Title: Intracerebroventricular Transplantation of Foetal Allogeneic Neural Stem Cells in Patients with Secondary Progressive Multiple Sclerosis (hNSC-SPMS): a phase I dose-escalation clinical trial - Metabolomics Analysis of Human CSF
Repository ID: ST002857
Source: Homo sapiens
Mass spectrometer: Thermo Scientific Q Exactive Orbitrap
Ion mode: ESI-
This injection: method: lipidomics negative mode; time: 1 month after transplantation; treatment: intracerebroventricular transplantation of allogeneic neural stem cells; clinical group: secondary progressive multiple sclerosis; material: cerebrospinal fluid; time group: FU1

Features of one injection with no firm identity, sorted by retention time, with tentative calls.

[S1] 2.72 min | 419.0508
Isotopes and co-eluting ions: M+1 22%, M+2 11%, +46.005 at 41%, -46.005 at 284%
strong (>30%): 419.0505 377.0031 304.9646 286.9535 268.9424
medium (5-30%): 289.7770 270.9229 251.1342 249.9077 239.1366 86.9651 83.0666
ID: Reads as inorganic or metal-containing ion.

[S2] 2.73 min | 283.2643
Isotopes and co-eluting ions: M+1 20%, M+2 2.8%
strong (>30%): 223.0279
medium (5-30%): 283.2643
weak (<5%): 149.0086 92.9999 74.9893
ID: Tentative composition C18H35O2-. Some main peaks are unassigned, so the spectrum may be mixed.

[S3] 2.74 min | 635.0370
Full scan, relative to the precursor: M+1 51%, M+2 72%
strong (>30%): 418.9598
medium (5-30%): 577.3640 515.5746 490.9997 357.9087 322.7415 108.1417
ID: Reads as inorganic or metal-containing ion.

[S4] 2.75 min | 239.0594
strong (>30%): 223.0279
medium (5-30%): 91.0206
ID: Ranked ion formulas (unconfirmed): C11H12ClN2O2-, score 0.82. Top candidate: [M-H]- of C11H13ClN2O2. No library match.

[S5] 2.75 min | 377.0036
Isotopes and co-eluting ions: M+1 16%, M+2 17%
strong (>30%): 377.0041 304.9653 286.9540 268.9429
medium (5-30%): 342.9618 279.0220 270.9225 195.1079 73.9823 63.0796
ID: Reads as inorganic or metal-containing ion.

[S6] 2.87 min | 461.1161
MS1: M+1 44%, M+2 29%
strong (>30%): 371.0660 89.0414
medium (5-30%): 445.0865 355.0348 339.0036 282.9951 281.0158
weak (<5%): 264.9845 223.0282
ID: No formula scored well. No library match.

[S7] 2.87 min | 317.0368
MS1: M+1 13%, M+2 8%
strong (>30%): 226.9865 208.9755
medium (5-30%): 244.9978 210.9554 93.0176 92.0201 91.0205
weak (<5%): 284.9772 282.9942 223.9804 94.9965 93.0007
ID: Reads as inorganic or metal-containing ion.

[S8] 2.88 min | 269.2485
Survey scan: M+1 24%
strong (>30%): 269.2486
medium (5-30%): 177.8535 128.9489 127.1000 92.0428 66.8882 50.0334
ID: Tentative composition C17H33O2-.

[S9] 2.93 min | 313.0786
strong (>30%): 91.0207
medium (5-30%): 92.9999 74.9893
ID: Ranked ion formulas (unconfirmed): C14H18ClN2O2S-, score 0.13. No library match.

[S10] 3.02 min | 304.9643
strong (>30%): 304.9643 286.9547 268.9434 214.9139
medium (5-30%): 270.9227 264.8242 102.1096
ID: Reads as inorganic or metal-containing ion.

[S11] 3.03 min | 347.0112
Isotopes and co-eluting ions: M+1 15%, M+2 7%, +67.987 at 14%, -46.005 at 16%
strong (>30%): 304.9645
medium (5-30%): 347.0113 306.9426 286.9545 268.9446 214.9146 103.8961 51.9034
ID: Reads as inorganic or metal-containing ion.

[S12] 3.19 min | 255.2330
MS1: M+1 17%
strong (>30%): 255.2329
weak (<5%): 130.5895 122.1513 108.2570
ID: Tentative composition C16H31O2-. A better scan would help confirm this.

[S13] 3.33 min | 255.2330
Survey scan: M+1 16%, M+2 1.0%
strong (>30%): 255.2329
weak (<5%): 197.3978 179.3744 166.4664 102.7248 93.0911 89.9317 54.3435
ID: Tentative composition C16H31O2-. A better scan would help confirm this.

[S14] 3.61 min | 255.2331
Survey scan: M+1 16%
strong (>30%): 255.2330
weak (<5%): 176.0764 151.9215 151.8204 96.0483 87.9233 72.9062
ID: Tentative composition C16H31O2-.

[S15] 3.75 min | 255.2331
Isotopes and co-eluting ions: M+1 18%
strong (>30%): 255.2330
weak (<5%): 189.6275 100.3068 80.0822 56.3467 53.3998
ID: Tentative composition C16H31O2-. A better scan would help confirm this.
